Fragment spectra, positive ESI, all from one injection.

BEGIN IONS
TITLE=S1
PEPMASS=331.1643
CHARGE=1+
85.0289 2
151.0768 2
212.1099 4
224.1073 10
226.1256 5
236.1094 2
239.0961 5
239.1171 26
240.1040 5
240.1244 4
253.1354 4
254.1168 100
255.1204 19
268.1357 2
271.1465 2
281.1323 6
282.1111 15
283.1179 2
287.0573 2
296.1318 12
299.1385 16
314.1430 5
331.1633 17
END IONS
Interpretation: Likely formula C18H22N2O4 ([M+H]+, ion C18H23N2O4+). Observed at 1.8 min.
Assigned peaks: 224.1073 = C15H14NO+ (loss of C3H9NO3); 239.1171 = C15H15N2O+ (loss of C3H8O3); 240.1244 = C12H18NO4+ (loss of C6H5N); 253.1354 = C16H17N2O+ (loss of C2H6O3); 254.1168 = C16H16NO2+ (loss of C2H7NO2); 282.1111 = C17H16NO3+ (loss of CH7NO); 299.1385 = C17H19N2O3+ (loss of CH4O); 331.1633 = precursor

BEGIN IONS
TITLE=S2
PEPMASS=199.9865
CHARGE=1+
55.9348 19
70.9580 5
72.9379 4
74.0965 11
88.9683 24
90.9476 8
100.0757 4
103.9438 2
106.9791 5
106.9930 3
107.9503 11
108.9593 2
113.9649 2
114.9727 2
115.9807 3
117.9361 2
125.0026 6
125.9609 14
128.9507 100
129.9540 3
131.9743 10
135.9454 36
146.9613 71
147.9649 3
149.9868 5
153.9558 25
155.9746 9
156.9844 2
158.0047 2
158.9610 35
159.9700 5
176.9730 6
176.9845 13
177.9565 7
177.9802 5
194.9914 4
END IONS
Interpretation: Likely inorganic or metal-containing ion. Observed at 1.8 min.

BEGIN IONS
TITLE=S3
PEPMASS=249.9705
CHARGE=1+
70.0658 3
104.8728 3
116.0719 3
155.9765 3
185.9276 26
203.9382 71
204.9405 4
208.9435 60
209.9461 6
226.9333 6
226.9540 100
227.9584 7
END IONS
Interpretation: Likely inorganic or metal-containing ion. Observed at 1.8 min.

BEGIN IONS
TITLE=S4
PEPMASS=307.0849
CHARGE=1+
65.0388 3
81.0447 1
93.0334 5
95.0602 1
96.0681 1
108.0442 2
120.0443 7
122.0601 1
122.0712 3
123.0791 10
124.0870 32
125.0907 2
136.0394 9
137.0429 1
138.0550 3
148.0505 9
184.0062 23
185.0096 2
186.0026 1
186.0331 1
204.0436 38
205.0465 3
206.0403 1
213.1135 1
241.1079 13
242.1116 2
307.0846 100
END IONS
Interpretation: Likely Cc1cc(C)nc(NS(=O)(=O)c2ccc(NC=O)cc2)n1 (C13H14N4O3S, [M+H]+). Class: Benzene and substituted derivatives. Observed at 1.8 min.
Assigned peaks: 65.0388 = C5H5+; 93.0334 = C6H5O+; 108.0442 = C6H6NO+ (loss of C7H9N3O2S); 120.0443 = C7H6NO+ (*c1ccc(NC=O)cc1); 122.0712 = C6H8N3+ (*Nc1nc(C)cc(C)n1); 124.0870 = C6H10N3+ (*Nc1nc(C)cc(C)n1); 136.0394 = C7H6NO2+ (loss of C6H9N3OS); 138.0550 = C7H8NO2+ (loss of C6H7N3OS); 148.0505 = C7H6N3O+ (loss of C6H9NO2S); 184.0062 = C7H6NO3S+ (*S(=O)(=O)c1ccc(NC=O)cc1); 204.0436 = C6H10N3O3S+ (loss of C7H5N); 241.1079 = C13H13N4O+ (loss of H2O2S); 307.0846 = precursor
Possible structures for C13H14N4O3S [M+H]+ (probability): 73% Cc1cc(C)nc(NS(=O)(=O)c2ccc(NC=O)cc2)n1; 27% none of these

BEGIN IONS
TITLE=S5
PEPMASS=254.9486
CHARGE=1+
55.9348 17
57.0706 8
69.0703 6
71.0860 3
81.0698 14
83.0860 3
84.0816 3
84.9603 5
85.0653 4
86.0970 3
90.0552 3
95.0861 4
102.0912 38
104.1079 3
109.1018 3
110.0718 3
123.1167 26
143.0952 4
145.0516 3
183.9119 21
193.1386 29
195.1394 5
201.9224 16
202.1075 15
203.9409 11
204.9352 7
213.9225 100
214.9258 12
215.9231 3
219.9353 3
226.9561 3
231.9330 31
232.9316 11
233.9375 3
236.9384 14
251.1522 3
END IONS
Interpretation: Likely inorganic or metal-containing ion. This scan alone may not settle the call. Observed at 1.8 min.

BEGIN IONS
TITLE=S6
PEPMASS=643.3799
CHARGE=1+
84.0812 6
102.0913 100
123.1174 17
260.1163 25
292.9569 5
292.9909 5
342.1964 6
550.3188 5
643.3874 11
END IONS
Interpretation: Low-mass fragments fit 123.1174 C9H15+, 84.0812 C5H10N+. No formula scored well. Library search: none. Observed at 1.9 min.

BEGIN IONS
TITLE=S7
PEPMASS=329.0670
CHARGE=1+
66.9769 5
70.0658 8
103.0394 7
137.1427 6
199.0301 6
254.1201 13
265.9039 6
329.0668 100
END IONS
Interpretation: The ion is C13H14N4NaO3S+. This ion alone may not settle the call. Observed at 1.9 min.

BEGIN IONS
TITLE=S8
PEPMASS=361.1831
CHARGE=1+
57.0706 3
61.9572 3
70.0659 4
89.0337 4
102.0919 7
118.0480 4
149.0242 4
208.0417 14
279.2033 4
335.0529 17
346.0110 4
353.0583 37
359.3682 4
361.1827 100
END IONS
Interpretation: Low-mass fragments fit 70.0659 C4H8N+, 57.0706 C4H9+. No formula scored well. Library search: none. Observed at 1.9 min.

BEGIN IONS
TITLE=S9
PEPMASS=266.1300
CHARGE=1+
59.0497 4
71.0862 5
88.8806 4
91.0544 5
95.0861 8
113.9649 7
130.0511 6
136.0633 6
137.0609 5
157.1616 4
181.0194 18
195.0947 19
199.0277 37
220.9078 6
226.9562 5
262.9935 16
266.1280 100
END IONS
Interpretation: The ion is C16H16N3O+. This scan alone may not settle the call. Observed at 1.9 min.

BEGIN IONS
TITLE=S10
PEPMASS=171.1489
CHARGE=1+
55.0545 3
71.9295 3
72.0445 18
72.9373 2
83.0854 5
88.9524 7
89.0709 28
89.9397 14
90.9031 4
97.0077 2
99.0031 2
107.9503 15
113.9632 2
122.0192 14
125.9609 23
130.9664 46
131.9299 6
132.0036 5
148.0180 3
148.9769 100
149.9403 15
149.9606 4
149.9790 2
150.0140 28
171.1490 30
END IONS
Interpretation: Ion formula probably C9H19N2O+. This scan alone may not settle the call. Some main peaks are unassigned, so the spectrum may be mixed. Observed at 1.9 min.

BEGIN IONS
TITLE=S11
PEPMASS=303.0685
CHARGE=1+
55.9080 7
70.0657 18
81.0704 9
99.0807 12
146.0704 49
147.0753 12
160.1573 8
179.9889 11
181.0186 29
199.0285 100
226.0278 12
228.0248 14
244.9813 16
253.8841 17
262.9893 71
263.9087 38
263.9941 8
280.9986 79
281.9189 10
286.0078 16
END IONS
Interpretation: Low-mass fragments fit 81.0704 C6H9+, 70.0657 C4H8N+. Often a marker: 70.0657 (proline immonium); isomers are possible. No formula scored well. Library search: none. Observed at 1.9 min.

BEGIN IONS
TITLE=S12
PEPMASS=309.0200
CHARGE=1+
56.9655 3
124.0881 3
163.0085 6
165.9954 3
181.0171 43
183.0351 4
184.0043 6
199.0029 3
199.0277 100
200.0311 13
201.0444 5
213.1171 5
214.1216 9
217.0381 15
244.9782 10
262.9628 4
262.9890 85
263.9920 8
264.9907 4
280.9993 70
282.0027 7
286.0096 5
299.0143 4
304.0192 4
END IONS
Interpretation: Likely metal adduct ion. Observed at 1.9 min.

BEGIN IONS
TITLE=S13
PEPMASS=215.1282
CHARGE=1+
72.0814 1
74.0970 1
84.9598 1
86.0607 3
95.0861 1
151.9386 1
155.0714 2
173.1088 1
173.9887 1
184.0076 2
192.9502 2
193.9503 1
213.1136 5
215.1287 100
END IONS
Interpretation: Ion formula probably C12H15N4+. Observed at 1.9 min.

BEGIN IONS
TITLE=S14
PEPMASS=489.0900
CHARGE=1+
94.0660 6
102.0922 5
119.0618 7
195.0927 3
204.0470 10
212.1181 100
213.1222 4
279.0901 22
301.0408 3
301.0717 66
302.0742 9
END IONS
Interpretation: Low-mass fragments fit 102.0922 C5H12NO+, 94.0660 C6H8N+. No formula scored well. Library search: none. Observed at 1.9 min.

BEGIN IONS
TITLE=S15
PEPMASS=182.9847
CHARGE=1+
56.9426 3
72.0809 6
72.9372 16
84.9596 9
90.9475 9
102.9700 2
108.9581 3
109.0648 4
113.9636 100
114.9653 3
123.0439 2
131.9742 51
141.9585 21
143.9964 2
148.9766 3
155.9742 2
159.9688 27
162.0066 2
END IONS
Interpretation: Likely inorganic or metal-containing ion. Observed at 1.9 min.

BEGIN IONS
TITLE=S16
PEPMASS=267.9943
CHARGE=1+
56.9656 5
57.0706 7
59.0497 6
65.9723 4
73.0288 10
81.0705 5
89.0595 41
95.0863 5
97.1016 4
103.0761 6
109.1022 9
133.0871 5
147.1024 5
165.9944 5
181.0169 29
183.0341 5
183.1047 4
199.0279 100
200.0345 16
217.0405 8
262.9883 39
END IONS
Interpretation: Likely metal adduct ion. This scan alone may not settle the call. Observed at 1.9 min.

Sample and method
Sample origin: Homo sapiens
Acquired on: Q Exactive
Study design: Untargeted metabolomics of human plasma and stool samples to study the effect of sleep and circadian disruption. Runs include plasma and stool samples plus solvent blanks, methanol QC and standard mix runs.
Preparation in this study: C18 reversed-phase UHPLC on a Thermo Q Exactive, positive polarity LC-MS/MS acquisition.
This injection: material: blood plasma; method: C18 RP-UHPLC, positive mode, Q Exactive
Dataset: ONR HumanStudy
